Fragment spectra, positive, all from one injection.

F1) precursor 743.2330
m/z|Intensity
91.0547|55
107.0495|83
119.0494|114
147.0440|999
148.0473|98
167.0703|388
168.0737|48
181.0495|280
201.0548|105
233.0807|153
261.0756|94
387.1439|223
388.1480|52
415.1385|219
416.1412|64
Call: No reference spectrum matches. No confident formula. Small ions: 107.0495 C7H7O+, 91.0547 C7H7+. Eluted at 265 s.

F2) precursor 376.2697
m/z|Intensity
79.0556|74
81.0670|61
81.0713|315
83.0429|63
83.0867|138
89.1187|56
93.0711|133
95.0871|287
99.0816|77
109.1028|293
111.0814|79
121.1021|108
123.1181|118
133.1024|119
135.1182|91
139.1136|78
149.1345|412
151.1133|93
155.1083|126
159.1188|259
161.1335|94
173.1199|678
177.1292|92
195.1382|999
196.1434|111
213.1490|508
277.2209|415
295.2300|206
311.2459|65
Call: Tentative composition C19H38NO6+. The call may need more than this one scan. (p = 0.53). Eluted at 269 s.
Annotated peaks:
83.0867 = C6H11+
93.0711 = C7H9+
99.0816 = C6H11O+
111.0814 = C7H11O+
121.1021 = C9H13+
123.1181 = C9H15+
133.1024 = C10H13+
135.1182 = C10H15+
161.1335 = C12H17+
173.1199 = C12H15N+•
195.1382 = C12H19O2+
213.1490 = C12H21O3+

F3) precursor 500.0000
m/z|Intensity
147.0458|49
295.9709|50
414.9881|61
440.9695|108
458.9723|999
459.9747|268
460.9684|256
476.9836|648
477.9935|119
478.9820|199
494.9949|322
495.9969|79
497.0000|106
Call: Likely inorganic or metal-containing ion. (p = 0.80). Eluted at 272 s.

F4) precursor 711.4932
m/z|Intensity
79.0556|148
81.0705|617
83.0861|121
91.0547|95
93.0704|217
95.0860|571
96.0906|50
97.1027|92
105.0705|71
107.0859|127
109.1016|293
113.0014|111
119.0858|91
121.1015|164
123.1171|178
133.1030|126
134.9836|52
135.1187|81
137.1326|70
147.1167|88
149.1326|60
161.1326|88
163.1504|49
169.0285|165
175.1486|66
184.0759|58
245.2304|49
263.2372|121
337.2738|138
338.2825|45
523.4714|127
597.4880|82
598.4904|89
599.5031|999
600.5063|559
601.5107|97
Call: Likely formula C40H71O8P ([M+H]+, ion C40H72O8P+). (p = 0.89). Eluted at 314 s.
Possible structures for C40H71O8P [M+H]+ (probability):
CCCCCC=CCC=CCCCCCCCC(=O)OCC(COP(=O)(O)OC)OC(=O)CCCCCCCC=CCC=CCCCCC (0.30)
not listed (0.70)
Annotated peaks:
81.0705 = C6H9+
83.0861 = C6H11+
91.0547 = C7H7+
93.0704 = C7H9+
95.0860 = C7H11+
105.0705 = C8H9+
107.0859 = C8H11+
109.1016 = C8H13+
119.0858 = C9H11+
121.1015 = C9H13+
123.1171 = C9H15+
134.9836 = C3H4O4P+
137.1326 = C10H17+
147.1167 = C11H15+
149.1326 = C11H17+
161.1326 = C12H17+
175.1486 = C13H19+
263.2372 = C18H31O+
337.2738 = C21H37O3+
523.4714 = C33H63O4+
599.5031 = C39H67O4+

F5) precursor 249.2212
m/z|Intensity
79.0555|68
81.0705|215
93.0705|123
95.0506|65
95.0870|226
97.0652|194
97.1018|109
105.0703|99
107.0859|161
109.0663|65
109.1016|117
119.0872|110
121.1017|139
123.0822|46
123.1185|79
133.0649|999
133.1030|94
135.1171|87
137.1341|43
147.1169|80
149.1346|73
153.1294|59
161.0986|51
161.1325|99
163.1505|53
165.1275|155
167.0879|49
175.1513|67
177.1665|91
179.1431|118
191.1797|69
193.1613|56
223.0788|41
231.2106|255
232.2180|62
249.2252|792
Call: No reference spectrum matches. Candidate ion formulas, none certain: C17H29O+, score 0.96. If C17H29O+: main product ions: 231.2106 C17H27+, 191.1797 C14H23+, 179.1431 C12H19O+, 165.1275 C11H17O+, 161.1325 C12H17+, 147.1169 C11H15+, 135.1171 C10H15+, 121.1017 C9H13+, 109.1016 C8H13+, 107.0859 C8H11+, 105.0703 C8H9+, 97.1018 C7H13+, 97.0652 C6H9O+, 93.0705 C7H9+, 81.0705 C6H9+. Neutral losses: H2O to 231.2106. Eluted at 314 s.

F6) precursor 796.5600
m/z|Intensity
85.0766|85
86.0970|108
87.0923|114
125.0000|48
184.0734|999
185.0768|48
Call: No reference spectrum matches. No confident formula. Small ions: 87.0923 C4H11N2+, 86.0970 C5H12N+, 85.0766 C4H9N2+. Eluted at 348 s.

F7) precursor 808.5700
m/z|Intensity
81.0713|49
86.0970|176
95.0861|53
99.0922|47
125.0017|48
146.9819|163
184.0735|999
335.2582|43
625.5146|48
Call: Tentative composition C42H83NO11P+. (p = 0.53). Eluted at 350 s.
Possible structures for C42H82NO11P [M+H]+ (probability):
CCCCCCCCCCCCCCCC(=O)OCC(COP(=O)([O-])OCC[N+](C)(C)C)OC(=O)CCCCCCCC1OOC(CCCCCCCC)O1 (0.12)
not listed (0.88)
Annotated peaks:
86.0970 = C5H12N+
95.0861 = C7H11+
184.0735 = C5H15NO4P+
335.2582 = C21H35O3+

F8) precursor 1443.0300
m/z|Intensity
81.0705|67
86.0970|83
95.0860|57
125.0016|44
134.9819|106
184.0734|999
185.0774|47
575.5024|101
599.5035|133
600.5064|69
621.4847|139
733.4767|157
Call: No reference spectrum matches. No confident formula. Small ions: 95.0860 C7H11+, 86.0970 C5H12N+, 81.0705 C6H9+. Eluted at 350 s.

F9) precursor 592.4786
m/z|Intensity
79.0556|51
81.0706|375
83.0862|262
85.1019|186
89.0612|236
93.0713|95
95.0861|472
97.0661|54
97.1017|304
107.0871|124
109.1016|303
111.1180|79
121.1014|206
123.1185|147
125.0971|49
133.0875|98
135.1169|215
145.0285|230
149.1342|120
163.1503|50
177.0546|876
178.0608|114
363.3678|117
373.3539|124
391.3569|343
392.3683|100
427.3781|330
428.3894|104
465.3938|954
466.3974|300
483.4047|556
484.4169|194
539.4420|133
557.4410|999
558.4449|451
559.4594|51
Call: Tentatively bis[(2S)-2,3-dihydroxypropyl] hexacosanedioate, O=C(CCCCCCCCCCCCCCCCCCCCCCCCC(=O)OCC(O)CO)OCC(O)CO or a related isomer (C32H62O8, [M+NH4]+). (p = 0.52). Eluted at 353 s.
Possible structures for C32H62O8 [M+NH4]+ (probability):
bis[(2S)-2,3-dihydroxypropyl] hexacosanedioate, O=C(CCCCCCCCCCCCCCCCCCCCCCCCC(=O)OCC(O)CO)OCC(O)CO (0.35)
not listed (0.65)
Annotated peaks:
81.0706 = C6H9+
83.0862 = C6H11+
85.1019 = C6H13+
95.0861 = C7H11+
97.1017 = C7H13+
109.1016 = C8H13+
111.1180 = C8H15+
121.1014 = C9H13+
125.0971 = C8H13O+
135.1169 = C10H15+
145.0285 = C9H5O2+
177.0546 = C10H9O3+
427.3781 = C26H51O4+
428.3894 = C29H50NO+
465.3938 = C29H53O4+
483.4047 = C29H55O5+
557.4410 = C32H61O7+ loss of H2O + NH3

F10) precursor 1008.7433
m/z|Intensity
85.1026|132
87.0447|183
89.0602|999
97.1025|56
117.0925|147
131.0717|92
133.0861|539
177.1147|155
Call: Tentatively CCCCCCCCCCCCCCCCOCCOCCOCCOCCOCCOCCOCCOCCOCCOCCOCCOCCOCCOCCOCCOCCOCCO or a related isomer (C50H102O18, [M+NH4]+). (p = 0.55). Eluted at 356 s.
Possible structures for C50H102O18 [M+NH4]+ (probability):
CCCCCCCCCCCCCCCCOCCOCCOCCOCCOCCOCCOCCOCCOCCOCCOCCOCCOCCOCCOCCOCCOCCO (0.55)
not listed (0.45)
Annotated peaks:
87.0447 = C4H7O2+
89.0602 = C4H9O2+
133.0861 = C6H13O3+
177.1147 = C11H15NO+•

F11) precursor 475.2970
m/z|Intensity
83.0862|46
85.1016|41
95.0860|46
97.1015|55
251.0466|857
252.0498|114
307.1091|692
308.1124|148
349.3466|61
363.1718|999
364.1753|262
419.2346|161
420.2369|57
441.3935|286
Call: Likely formula C28H43O4P ([M+H]+, ion C28H44O4P+). (p = 0.88). Eluted at 358 s.
Possible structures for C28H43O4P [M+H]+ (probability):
bis(2,4-ditert-butylphenyl) hydrogen phosphate, CC(C)(C)c1ccc(OP(=O)(O)Oc2ccc(C(C)(C)C)cc2C(C)(C)C)c(C(C)(C)C)c1 (0.30)
bis(2,6-ditert-butylphenyl) hydrogen phosphate, CC(C)(C)c1cccc(C(C)(C)C)c1OP(=O)(O)Oc1c(C(C)(C)C)cccc1C(C)(C)C (0.07)
CC(C)(C)CC(C)(C)c1ccc(OP(=O)(O)Oc2ccc(C(C)(C)CC(C)(C)C)cc2)cc1 (0.04)
bis(3,5-ditert-butylphenyl) hydrogen phosphate, CC(C)(C)c1cc(OP(=O)(O)Oc2cc(C(C)(C)C)cc(C(C)(C)C)c2)cc(C(C)(C)C)c1 (0.03)
not listed (0.56)
Annotated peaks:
83.0862 = C6H11+
85.1016 = C6H13+
95.0860 = C7H11+
97.1015 = C7H13+
251.0466 = C12H12O4P+
307.1091 = C16H20O4P+
363.1718 = C20H28O4P+
419.2346 = C24H36O4P+ loss of C4H8

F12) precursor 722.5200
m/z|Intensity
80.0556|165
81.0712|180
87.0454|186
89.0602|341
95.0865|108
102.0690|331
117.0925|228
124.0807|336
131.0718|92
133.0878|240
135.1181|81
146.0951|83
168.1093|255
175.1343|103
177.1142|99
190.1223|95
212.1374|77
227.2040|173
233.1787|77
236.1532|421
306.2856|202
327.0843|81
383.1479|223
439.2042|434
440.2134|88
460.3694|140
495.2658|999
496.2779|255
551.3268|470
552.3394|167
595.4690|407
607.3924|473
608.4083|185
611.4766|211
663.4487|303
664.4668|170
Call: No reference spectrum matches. No confident formula. Neutral losses: C3H9N to 663.4487. Small ions: 95.0865 C7H11+, 89.0602 C4H9O2+. Eluted at 361 s.

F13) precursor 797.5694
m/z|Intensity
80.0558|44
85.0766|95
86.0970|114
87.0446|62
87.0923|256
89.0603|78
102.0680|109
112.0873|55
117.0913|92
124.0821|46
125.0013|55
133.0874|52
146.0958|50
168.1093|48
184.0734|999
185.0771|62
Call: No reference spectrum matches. No confident formula. Small ions: 117.0913 C6H13O2+, 112.0873 C5H10N3+, 89.0603 C4H9O2+, 87.0923 C4H11N2+, 87.0446 C4H7O2+, 86.0970 C5H12N+, 85.0766 C4H9N2+. Eluted at 369 s.

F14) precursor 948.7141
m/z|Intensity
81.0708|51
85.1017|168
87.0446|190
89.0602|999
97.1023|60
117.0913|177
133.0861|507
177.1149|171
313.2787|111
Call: Likely formula C48H98O16 ([M+NH4]+, ion C48H102NO16+). (p = 0.88). Eluted at 375 s.
Possible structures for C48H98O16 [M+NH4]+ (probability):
CCCCCCCCCCCCCCCCCCOCCOCCOCCOCCOCCOCCOCCOCCOCCOCCOCCOCCOCCOCCOCCO (0.48)
not listed (0.52)
Annotated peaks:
81.0708 = C6H9+
85.1017 = C6H13+
87.0446 = C4H7O2+
89.0602 = C4H9O2+
97.1023 = C7H13+
117.0913 = C6H13O2+
133.0861 = C6H13O3+
177.1149 = C11H15NO+•
313.2787 = C22H35N+•

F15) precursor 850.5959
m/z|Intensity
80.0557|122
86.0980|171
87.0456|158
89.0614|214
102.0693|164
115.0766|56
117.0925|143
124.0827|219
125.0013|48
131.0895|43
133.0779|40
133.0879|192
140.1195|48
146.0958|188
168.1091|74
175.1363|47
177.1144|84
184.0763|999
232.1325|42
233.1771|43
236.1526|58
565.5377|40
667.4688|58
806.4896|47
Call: Likely the lipid PC 40:6;O (C48H84NO9P, [M+H]+). Eluted at 381 s.

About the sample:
Species: Zea mays
Instrument: Q-Exactive
Sample: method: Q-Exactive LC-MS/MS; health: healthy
Data set: 3D-Maize I
Tags: Maize, Metabolomics, LC-MS/MS
